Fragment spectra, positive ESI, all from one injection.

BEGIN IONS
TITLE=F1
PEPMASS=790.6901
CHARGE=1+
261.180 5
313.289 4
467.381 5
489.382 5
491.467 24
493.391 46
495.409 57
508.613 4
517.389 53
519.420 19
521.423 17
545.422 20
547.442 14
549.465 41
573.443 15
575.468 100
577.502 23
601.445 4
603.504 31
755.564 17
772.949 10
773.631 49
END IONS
Best ion formula, uncertain: C49H92NO6+. Elutes at 26.3 min.

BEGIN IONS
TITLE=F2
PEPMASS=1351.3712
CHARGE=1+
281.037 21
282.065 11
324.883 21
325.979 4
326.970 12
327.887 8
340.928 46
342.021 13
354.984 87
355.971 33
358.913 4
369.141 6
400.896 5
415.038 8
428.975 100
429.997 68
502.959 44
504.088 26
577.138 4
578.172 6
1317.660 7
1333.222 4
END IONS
Reads as siloxane background ion. A better scan would help confirm this. Estimated probability 0.93. Elutes at 26.4 min.

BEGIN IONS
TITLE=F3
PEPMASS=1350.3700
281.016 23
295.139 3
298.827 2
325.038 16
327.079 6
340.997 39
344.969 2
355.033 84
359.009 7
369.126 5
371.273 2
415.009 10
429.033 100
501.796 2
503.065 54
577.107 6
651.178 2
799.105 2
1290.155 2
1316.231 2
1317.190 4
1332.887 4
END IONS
Reads as siloxane background ion. A better scan would help confirm this. Estimated probability 0.93. Elutes at 26.4 min.

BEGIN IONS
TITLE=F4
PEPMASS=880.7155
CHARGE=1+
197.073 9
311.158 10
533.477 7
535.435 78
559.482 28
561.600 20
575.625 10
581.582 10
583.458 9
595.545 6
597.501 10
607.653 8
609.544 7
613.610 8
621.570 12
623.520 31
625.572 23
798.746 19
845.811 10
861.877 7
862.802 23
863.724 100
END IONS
Best ion formula, uncertain: C52H99NO7P+. A better scan would help confirm this. Elutes at 26.6 min.

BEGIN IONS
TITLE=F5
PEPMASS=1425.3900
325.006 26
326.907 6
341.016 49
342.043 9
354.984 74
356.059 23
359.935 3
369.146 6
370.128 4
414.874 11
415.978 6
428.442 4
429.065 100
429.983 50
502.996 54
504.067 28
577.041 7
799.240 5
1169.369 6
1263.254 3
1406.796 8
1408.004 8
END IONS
Reads as siloxane background ion. A better scan would help confirm this. Estimated probability 0.93. Elutes at 26.6 min.

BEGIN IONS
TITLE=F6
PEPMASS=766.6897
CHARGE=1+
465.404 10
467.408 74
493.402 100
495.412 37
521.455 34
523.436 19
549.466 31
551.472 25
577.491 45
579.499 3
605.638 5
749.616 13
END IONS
Best ion formula, uncertain: C47H92NO6+. A better scan would help confirm this. Some main peaks are unassigned, so the spectrum may be mixed. Elutes at 26.6 min.

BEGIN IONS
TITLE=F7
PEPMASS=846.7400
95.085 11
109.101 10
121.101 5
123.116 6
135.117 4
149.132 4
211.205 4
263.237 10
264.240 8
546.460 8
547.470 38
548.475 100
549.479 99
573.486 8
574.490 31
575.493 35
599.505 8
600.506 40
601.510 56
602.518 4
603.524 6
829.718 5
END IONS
Low-mass fragments fit 123.116 C9H15+, 109.101 C8H13+, 95.085 C7H11+. No confident formula. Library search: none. Elutes at 26.7 min.

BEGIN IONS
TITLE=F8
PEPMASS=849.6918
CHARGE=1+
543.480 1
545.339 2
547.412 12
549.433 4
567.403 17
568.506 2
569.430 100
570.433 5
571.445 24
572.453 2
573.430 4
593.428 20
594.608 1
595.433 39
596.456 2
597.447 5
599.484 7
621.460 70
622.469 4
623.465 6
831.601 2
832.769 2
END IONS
Ion formula C53H94NaO6+; adduct and structure open. A better scan would help confirm this. Elutes at 26.7 min.

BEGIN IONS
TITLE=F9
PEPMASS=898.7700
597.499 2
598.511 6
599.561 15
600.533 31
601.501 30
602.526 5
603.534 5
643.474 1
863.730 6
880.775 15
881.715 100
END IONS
Best ion formula, uncertain: C57H102NO6+. What was isolated is the M+2 isotope of that ion. Elutes at 26.8 min.

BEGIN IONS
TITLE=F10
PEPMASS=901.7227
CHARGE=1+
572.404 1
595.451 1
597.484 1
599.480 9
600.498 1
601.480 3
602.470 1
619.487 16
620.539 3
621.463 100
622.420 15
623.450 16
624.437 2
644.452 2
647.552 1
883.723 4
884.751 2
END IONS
Ion formula C57H98NaO6+; adduct and structure open. A better scan would help confirm this. Elutes at 26.8 min.

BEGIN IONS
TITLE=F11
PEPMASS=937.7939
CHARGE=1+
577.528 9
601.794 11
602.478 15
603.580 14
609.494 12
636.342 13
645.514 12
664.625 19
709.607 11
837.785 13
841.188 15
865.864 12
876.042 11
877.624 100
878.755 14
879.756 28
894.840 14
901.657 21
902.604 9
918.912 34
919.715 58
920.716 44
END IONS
Best ion formula, uncertain: C59H105N2O6+. This ion alone may not settle the call. Elutes at 26.8 min.

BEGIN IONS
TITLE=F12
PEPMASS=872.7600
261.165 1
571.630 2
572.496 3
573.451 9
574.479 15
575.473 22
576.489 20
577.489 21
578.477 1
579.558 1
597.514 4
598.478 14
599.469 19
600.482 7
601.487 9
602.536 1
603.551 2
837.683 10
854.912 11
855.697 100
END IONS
Best ion formula, uncertain: C55H100NO6+. What was isolated is the M+2 isotope of that ion. Elutes at 26.8 min.

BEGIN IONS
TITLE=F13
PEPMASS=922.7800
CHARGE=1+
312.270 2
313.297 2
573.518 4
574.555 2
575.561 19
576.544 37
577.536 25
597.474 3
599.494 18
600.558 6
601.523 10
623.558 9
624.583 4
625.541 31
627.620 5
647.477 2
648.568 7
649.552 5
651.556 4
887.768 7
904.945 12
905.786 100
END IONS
Ion formula C59H104NO6+; adduct and structure open. A better scan would help confirm this. Elutes at 26.9 min.

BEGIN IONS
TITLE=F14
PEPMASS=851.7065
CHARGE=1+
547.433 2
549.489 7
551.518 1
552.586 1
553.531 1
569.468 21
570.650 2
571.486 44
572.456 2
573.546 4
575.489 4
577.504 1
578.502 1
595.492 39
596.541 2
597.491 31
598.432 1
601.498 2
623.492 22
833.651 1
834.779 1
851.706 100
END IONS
Best ion formula, uncertain: C53H96NaO6+. A better scan would help confirm this. Elutes at 27.1 min.

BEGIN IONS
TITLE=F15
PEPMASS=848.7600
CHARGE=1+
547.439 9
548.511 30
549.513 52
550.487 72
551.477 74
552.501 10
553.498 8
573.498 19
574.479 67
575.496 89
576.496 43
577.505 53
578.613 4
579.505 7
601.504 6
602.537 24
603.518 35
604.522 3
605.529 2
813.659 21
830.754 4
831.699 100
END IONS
Ion formula C53H100NO6+; adduct and structure open. What was isolated is the M+2 isotope of that ion. Elutes at 27.2 min.

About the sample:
Mass spectrometer: LTQ Velos ETD
Sample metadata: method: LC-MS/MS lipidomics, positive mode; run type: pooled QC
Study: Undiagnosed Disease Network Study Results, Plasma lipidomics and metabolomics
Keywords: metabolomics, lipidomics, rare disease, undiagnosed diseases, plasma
